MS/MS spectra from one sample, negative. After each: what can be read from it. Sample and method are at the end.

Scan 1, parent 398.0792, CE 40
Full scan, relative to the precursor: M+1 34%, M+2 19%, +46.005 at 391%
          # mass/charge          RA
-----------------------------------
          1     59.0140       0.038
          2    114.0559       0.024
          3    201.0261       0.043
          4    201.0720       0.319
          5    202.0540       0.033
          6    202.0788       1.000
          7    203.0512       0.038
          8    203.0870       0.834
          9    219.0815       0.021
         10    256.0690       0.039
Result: Ranked ion formulas (unconfirmed): C17H15F3N3O3S- 0.78. Top candidate: [M-H]- of C17H16F3N3O3S. Elutes at 3.2 min.

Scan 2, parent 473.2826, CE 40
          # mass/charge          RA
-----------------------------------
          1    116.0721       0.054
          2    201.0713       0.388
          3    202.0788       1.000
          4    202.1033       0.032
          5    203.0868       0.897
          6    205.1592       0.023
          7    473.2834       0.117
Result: Small ions: 116.0721 C5H10NO2-. Ranked ion formulas (unconfirmed): C27H41N2O3S- 0.13. The spectrum may be mixed. Elutes at 3.0 min.

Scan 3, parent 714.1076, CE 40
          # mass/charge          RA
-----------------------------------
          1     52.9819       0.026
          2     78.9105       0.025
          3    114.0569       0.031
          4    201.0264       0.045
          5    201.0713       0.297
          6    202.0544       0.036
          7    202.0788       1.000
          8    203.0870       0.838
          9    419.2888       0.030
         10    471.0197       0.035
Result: Unassigned. Elutes at 3.2 min.

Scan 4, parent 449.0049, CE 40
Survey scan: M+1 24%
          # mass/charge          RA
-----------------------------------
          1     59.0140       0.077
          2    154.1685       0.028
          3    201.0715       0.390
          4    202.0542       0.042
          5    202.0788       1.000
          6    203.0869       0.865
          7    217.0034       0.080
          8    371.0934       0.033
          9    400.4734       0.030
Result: Small ions: 59.0140 C2H3O2-. Ranked ion formulas (unconfirmed): C16H11N4O8P2- 0.14. Elutes at 3.2 min.

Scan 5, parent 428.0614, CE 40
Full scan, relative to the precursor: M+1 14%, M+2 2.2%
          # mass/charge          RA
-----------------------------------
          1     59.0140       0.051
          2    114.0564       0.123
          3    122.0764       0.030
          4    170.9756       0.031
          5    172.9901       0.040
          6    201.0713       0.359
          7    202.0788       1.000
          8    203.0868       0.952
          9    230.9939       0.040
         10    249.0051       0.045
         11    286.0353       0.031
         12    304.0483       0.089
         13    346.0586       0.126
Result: Likely copper adduct ion: CuC14H23NO10-. Elutes at 3.2 min.

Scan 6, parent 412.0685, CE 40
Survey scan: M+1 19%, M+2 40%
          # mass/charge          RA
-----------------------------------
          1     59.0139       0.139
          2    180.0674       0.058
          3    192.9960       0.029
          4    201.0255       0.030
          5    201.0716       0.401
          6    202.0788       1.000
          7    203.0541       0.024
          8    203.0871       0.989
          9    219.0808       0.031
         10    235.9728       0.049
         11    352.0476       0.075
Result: Small ions: 59.0139 C2H3O2-. Ranked ion formulas (unconfirmed): C17H14F3N3O4P- 0.10. Elutes at 3.2 min.

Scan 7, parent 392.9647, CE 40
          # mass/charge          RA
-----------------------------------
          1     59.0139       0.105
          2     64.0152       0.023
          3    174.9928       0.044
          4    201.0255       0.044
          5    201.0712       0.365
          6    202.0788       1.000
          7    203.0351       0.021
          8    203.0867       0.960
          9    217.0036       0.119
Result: Small ions: 59.0139 C2H3O2-. Ranked ion formulas (unconfirmed): C16H11BrClN2O3- 0.15. Elutes at 3.2 min.

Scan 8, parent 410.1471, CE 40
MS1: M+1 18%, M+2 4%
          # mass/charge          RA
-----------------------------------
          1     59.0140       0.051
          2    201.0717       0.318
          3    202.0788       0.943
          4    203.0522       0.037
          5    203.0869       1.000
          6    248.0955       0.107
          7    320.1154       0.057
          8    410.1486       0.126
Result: Mass differences fit C6H10O5 to 248.0955. Small ions: 59.0140 C2H3O2-. Elutes at 2.9 min.

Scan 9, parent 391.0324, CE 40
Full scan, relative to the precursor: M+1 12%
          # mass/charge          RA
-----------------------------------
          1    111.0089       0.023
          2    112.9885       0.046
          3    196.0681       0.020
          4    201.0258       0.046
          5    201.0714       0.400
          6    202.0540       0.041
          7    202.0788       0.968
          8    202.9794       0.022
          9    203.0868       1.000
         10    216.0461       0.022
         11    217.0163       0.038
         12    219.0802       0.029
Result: Likely copper adduct ion: CuC14H18NO8-. Elutes at 3.2 min.

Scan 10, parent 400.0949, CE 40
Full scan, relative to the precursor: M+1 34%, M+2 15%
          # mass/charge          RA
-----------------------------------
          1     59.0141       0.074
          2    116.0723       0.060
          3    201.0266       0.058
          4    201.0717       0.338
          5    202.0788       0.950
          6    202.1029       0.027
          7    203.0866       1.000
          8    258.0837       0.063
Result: Small ions: 59.0141 C2H3O2-. Ranked ion formulas (unconfirmed): C17H17F3N3O3S- 0.25. Elutes at 3.1 min.

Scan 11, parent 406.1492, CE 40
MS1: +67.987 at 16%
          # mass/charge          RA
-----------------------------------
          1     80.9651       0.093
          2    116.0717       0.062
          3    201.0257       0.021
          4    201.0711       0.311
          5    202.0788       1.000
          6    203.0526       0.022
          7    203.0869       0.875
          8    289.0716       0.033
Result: Small ions: 116.0717 C5H10NO2-. Ranked ion formulas (unconfirmed): C20H24NO8- 0.32. Elutes at 3.0 min.

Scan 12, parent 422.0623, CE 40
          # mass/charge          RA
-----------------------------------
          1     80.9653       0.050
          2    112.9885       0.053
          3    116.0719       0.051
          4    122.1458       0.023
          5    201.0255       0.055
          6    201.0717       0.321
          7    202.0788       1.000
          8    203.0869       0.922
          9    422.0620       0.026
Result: Small ions: 116.0719 C5H10NO2-. Ranked ion formulas (unconfirmed): C18H14F2N3O5S- 0.09. Elutes at 3.1 min.

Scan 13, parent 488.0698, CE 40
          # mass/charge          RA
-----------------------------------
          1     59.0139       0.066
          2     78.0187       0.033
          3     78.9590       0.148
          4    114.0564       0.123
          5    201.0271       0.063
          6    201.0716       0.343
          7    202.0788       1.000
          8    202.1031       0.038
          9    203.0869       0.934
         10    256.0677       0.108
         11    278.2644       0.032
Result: Small ions: 114.0564 C5H8NO2-, 59.0139 C2H3O2-. The spectrum may be mixed. Elutes at 3.2 min.

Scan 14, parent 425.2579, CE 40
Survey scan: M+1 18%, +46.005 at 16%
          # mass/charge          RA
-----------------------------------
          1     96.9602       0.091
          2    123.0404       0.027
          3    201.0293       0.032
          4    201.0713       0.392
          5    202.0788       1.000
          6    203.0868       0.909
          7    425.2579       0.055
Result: Ranked ion formulas (unconfirmed): C20H41O7S- 0.46. Elutes at 3.1 min.

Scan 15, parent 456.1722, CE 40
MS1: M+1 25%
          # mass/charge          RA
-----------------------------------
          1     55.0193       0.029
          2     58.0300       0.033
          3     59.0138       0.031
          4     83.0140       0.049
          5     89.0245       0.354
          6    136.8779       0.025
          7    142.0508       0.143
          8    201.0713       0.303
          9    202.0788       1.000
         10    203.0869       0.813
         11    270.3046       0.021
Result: Likely copper adduct ion: CuC18H37N2O5S-. Elutes at 2.9 min.

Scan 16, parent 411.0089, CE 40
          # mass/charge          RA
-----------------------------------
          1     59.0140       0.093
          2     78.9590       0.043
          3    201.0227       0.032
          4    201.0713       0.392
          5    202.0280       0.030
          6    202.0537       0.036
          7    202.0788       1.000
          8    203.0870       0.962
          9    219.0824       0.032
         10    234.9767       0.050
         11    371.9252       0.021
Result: Small ions: 59.0140 C2H3O2-. Ranked ion formulas (unconfirmed): C12H16N2O8PS2- 0.16. The spectrum may be mixed. Elutes at 3.2 min.

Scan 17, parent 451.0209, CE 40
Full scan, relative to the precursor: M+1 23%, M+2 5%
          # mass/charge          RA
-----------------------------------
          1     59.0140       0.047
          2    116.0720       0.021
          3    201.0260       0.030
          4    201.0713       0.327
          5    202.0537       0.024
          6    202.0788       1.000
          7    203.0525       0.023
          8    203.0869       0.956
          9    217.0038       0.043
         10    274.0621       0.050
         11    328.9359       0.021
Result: Likely copper adduct ion: CuC18H16N2O8-. Elutes at 3.0 min.

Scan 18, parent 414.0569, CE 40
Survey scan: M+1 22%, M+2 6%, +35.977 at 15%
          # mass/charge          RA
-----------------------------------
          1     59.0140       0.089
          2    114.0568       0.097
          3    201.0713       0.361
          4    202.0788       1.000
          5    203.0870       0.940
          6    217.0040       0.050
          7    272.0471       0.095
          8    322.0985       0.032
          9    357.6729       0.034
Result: Small ions: 59.0140 C2H3O2-. Ranked ion formulas (unconfirmed): C18H12N3O9- 0.21. Elutes at 3.2 min.

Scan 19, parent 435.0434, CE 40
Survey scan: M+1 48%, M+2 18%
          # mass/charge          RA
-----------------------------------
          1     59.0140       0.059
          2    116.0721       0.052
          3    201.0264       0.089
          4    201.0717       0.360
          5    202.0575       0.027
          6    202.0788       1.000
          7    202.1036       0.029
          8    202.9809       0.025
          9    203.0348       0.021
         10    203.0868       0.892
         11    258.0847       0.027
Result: Small ions: 116.0721 C5H10NO2-, 59.0140 C2H3O2-. Elutes at 3.0 min.

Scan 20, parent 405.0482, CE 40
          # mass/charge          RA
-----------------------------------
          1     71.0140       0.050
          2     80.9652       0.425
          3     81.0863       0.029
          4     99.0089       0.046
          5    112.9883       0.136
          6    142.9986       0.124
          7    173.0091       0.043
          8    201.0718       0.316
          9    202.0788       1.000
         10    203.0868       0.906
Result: Small ions: 142.9986 C5H3O5-, 71.0140 C3H3O2-. The spectrum may be mixed. Elutes at 3.1 min.

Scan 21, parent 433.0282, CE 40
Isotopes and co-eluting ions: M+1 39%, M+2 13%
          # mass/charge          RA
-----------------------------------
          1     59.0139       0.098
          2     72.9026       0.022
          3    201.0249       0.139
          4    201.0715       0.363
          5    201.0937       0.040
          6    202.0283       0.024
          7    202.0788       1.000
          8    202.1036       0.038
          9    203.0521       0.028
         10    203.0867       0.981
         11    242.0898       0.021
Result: Small ions: 59.0139 C2H3O2-. Elutes at 3.2 min.

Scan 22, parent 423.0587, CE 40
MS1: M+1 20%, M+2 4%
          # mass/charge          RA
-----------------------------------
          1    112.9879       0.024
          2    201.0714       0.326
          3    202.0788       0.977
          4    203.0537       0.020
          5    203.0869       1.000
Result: Ranked ion formulas (unconfirmed): C19H21O5P2S- 0.10. Elutes at 3.0 min.

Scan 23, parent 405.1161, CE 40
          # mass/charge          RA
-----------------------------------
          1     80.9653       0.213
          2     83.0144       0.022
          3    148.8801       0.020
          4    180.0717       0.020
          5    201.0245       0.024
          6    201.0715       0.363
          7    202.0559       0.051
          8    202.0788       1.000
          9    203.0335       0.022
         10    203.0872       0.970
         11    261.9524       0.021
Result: Ranked ion formulas (unconfirmed): C24H21O4S- 0.35. The spectrum may be mixed. Elutes at 2.9 min.

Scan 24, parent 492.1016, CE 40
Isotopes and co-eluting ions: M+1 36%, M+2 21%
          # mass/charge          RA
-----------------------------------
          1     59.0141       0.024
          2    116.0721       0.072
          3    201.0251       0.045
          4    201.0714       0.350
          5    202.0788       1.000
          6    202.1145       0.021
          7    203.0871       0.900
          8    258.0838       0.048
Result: Small ions: 116.0721 C5H10NO2-. Ranked ion formulas (unconfirmed): C28H18N3O4S- 0.09. Elutes at 3.0 min.

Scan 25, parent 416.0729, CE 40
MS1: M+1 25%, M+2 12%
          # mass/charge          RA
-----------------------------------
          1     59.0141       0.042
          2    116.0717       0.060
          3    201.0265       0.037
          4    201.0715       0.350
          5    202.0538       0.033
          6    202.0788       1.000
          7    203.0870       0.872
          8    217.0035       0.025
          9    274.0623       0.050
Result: Small ions: 116.0717 C5H10NO2-. Ranked ion formulas (unconfirmed): C16H16F2N3O6S- 0.32. Elutes at 3.0 min.

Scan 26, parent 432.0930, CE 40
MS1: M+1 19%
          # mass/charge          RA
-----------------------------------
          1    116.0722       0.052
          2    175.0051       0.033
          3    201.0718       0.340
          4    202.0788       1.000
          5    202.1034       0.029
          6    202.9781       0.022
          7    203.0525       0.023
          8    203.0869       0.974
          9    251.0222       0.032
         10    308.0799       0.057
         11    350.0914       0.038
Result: Likely copper adduct ion: CuC14H27NO10-. Elutes at 3.0 min.

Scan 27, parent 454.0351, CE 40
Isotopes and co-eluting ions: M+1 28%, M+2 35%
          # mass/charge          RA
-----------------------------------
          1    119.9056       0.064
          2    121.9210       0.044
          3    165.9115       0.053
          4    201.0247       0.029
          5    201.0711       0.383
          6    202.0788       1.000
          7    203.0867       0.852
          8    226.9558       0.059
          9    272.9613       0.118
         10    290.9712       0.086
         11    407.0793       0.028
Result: Likely inorganic or metal-containing ion. Elutes at 3.3 min.

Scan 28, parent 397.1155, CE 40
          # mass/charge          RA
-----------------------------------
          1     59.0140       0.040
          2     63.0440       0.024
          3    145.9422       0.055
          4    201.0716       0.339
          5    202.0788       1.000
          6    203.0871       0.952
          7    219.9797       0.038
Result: Ranked ion formulas (unconfirmed): C19H17N4O6- 0.26. The spectrum may be mixed. Elutes at 2.9 min.

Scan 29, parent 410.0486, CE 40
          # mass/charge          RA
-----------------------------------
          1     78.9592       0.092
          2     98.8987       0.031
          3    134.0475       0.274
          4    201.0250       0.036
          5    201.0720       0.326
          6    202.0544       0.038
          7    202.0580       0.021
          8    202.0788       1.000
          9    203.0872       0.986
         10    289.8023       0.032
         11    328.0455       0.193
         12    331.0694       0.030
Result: Likely copper adduct ion: CuC11H23O12-. The spectrum may be mixed. Elutes at 3.1 min.

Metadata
MS platform: Thermo Orbitrap Exploris 120
Sample: run type: pooled QC; material: Colon; chromatography: HILIC; Premier ZHILIC column (2.1 × 100 mm, 1.7 μm)
Dataset: In Vivo Metabolic Flux Analysis of Glycolysis and the Pentose Phosphate Pathway Using U-¹³C-Glucose Stable Isotope Tracing
Repository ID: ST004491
